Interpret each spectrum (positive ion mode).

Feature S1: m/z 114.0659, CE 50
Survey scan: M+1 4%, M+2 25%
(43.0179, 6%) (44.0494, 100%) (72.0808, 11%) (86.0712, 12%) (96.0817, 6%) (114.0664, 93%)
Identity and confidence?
Likely Creatinine, CN1CC(=O)NC1=N (C4H7N3O, [M+H]+). Class: Carboxylic acids and derivatives. Confidence 0.87. RT 15.7 min.
Annotated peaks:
114.0664 precursor
86.0712 C3H8N3+
44.0494 C2H6N+
43.0179 C2H3O+
Possible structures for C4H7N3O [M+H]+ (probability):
0.87 Creatinine, CN1CC(=O)NC1=N
0.13 other

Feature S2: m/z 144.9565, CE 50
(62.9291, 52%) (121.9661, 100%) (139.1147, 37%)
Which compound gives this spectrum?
Reads as inorganic or metal-containing ion. A better scan would help confirm this. Confidence 0.78. RT 15.7 min.

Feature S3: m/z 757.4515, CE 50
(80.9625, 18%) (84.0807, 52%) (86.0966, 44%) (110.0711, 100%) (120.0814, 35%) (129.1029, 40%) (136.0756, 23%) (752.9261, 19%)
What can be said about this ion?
No confident match or formula. The spectrum may be mixed. RT 15.7 min.

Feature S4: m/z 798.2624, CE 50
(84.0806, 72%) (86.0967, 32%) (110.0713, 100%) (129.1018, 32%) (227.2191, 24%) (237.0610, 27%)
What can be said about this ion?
No annotation. The spectrum may be mixed. RT 15.7 min.

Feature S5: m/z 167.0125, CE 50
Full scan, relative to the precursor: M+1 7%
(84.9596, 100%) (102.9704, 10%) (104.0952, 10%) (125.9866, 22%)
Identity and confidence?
Reads as inorganic or metal-containing ion. Confidence 0.65. RT 15.7 min.

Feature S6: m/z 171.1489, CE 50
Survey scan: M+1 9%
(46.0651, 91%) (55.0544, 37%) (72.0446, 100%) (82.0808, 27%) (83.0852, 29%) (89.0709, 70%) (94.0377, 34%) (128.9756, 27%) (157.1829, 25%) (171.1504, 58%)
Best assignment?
Likely 3-Cyclohexyl-1,1-dimethylurea, CN(C)C(=O)NC1CCCCC1 (C9H18N2O, [M+H]+). Class: Organic carbonic acids and derivatives. Confidence 0.90. RT 15.7 min.
Annotated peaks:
171.1504 precursor
89.0709 C3H9N2O+
83.0852 C6H11+ (*C1CCCCC1)
72.0446 C3H6NO+
55.0544 C4H7+
46.0651 C2H8N+
Possible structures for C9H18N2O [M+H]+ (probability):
0.90 3-Cyclohexyl-1,1-dimethylurea, CN(C)C(=O)NC1CCCCC1
0.10 other

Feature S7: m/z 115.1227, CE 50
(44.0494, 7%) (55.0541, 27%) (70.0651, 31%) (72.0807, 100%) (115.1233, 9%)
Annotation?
C6H15N2+; most likely C6H14N2 as [M+H]+. No structure assigned. Confidence 0.74. RT 15.7 min.
Annotated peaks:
115.1233 precursor
72.0807 C4H10N+
70.0651 C4H8N+
55.0541 C4H7+
44.0494 C2H6N+
Possible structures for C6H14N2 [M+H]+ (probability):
0.05 2,4,5-trimethylimidazolidine, CC1NC(C)C(C)N1
0.04 2-methyl-1,3-diazepane, CC1NCCCCN1
0.04 N'-ethenylbutane-1,4-diamine, C=CNCCCCN
0.03 2-(aziridin-1-yl)-2-methylpropan-1-amine, CC(C)(CN)N1CC1
0.84 other

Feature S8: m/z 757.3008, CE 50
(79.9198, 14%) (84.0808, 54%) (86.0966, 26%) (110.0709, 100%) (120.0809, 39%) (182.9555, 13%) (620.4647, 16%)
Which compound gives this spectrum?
Not annotated. The spectrum may be mixed. RT 15.7 min.

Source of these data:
Species: Homo sapiens (uninfected)
Acquired on: Thermo Orbitrap Exploris 240
Material: red blood cells
Health: uninfected
Treatment: vehicle (DMSO)
Time: 8 h
This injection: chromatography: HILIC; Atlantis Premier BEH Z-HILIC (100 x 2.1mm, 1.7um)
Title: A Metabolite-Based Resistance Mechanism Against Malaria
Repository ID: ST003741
